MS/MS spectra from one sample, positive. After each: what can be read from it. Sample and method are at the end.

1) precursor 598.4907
177.1125 100
133.0865 97
371.2267 46 C16H35O9+
211.2421 22 C15H31+
221.1393 22
581.4613 21 C31H65O9+ (loss of NH3)
299.2957 13 C19H39O2+
134.0891 12
598.4871 12 C31H68NO9+ precursor
327.2039 11
343.3162 10
169.1972 9
372.2319 9
117.0914 9 C6H13O2+
155.1777 7 C11H23+
265.1591 7
141.1625 6 C10H21+
255.2680 6 C17H35O+
582.4641 6
344.3271 6
127.1498 6 C9H19+
131.0699 5 C6H11O3+
537.4291 5
178.1156 5
239.1461 5 C10H23O6+
283.1758 5 C12H27O7+
161.1196 4
493.4012 4
195.1222 4 C8H19O5+
243.1611 4
Annotation: [M+NH4]+ of C31H64O9; a weak lead is CCCCCCCCCCCCCCCOCCOCCOCCOCCOCCOCCOCCOCCO or something close to it. Likely class: Organooxygen compounds. Confidence 0.51. tR 10.0 min.
Chance of each structure for C31H64O9 [M+NH4]+: CCCCCCCCCCCCCCCOCCOCCOCCOCCOCCOCCOCCOCCO (0.41); none of these (0.59)

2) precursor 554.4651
133.0861 100
177.1123 67
199.1327 67 C11H19O3+
311.2949 56
327.2025 30 C14H31O8+
537.4362 22 C29H61O8+ (loss of NH3)
312.2964 14
221.1395 11
538.4426 11
299.2939 10 C19H39O2+
211.2406 9 C15H31+
200.1355 9
239.1506 8 C10H23O6+
178.1160 8
328.2072 8
343.3236 8
109.1030 7 C8H13+
134.0891 7
155.1783 7 C11H23+
283.1755 6 C12H27O7+
195.1237 5 C8H19O5+
255.2652 5 C17H35O+
449.3880 5 C25H53O6+ (loss of C4H11NO2)
127.1496 4 C9H19+
265.1703 4
Annotation: [M+NH4]+ of C29H60O8; a weak lead is CCCCCCCCCCCCCCCOCCOCCOCCOCCOCCOCCOCCO or something close to it. Likely class: Organooxygen compounds. Confidence 0.51. tR 10.1 min.
Chance of each structure for C29H60O8 [M+NH4]+: CCCCCCCCCCCCCCCOCCOCCOCCOCCOCCOCCOCCO (0.51); none of these (0.49)

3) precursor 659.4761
659.4685 100 C34H68NaO10+ precursor
133.0854 10
188.1042 8
144.0753 7
177.1118 7
377.2090 6
421.2439 5
232.1285 4
124.0770 4
463.2550 3 C20H40NaO10+ (loss of C14H28)
166.0902 3
161.1200 3
613.3354 3
313.3037 3
333.1895 3
413.2930 3
312.2936 3
155.0992 2
117.0917 2 C6H13O2+
221.1359 2
253.2806 2
311.2939 2 C20H39O2+
210.1169 2
Annotation: [M+Na]+ of C34H68O10; a weak lead is CCCCCCCCCCCCCCCCCC(=O)OCCOCCOCCOCCOCCOCCOCCOCCO or something close to it. This scan alone may not settle the call. Confidence 0.61. tR 10.8 min.
Chance of each structure for C34H68O10 [M+Na]+: CCCCCCCCCCCCCCCCCC(=O)OCCOCCOCCOCCOCCOCCOCCOCCO (0.61); none of these (0.39)

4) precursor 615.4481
615.4431 100 C32H64NaO9+ precursor
133.0853 11
177.1125 9
221.1387 5
144.0773 5
188.1028 4
515.3576 3 C26H52NaO8+ (loss of C6H12O)
210.1144 3
331.1715 3
313.3037 2
311.2968 2 C20H39O2+
312.3020 2
166.0910 2
465.2657 2
421.2418 2
146.0932 2
443.2966 2 C22H44NaO7+ (loss of C10H20O2)
232.1278 2
377.2163 2
124.0802 2
569.3120 2
333.1841 2
Annotation: Likely formula C32H64O9 ([M+Na]+, ion C32H64NaO9+). Another ion of the same compound would help confirm this. Confidence 0.78. tR 10.8 min.

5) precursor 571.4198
571.4180 100 C30H60NaO8+ precursor
133.0850 8
177.1115 8
221.1355 7
166.0838 5
569.3087 5
144.0770 4
377.2114 4 C16H34NaO8+ (loss of C14H26)
155.1005 4
Annotation: Best ion formula, uncertain: C30H60NaO8+. Another ion of the same compound would help confirm this. Confidence 0.65. tR 10.9 min.

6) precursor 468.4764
283.2632 100 C18H35O2+ (loss of C12H27N)
468.4755 25 C30H62NO2+ precursor
284.2658 18
311.2837 4
466.8128 4
Annotation: Best ion formula, uncertain: C30H62NO2+. This scan alone may not settle the call. Confidence 0.77. tR 11.1 min.

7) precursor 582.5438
283.2624 100 C18H35O2+
255.2306 75 C16H31O2+
582.5424 23 C36H72NO4+ precursor
284.2681 20
256.2344 17
227.1994 9 C14H27O2+
311.2910 9 C20H39O2+
253.2169 5 C16H29O2+
121.0992 5
Annotation: Best ion formula, uncertain: C36H72NO4+. Likely class: Fatty Acyls. Confidence 0.82. tR 12.6 min.

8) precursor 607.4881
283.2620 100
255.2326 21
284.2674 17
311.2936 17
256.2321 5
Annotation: Formula candidates: C32H67N2O8+ (score 0.16, explains 91%). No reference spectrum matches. tR 13.3 min.

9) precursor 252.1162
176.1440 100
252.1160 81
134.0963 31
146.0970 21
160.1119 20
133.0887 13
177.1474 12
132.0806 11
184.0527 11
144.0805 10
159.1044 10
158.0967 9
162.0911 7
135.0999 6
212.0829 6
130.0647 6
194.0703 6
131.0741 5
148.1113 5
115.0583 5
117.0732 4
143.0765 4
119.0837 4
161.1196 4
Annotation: Precursor loses C5H8 to 184.0527. Formula candidates: C12H18N3OS+ (score 0.34, explains 88%). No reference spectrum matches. tR 14.2 min.

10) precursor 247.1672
124.0879 100 C6H10N3+ (loss of C6H9N3)
148.0863 40 C8H10N3+ (loss of C4H9N3)
165.1140 16 C8H13N4+ (loss of C4H6N2)
107.0604 13 C6H7N2+ (loss of C6H12N4)
125.0894 9
189.1143 4 C10H13N4+ (loss of C2H6N2)
Annotation: Best ion formula, uncertain: C12H19N6+. Confidence 0.74. tR 14.3 min.

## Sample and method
Species named by the depositors: Homo sapiens
Instrument: maXis
Material: child mattress dust
Health: no asthma
Project: Mattress Dust
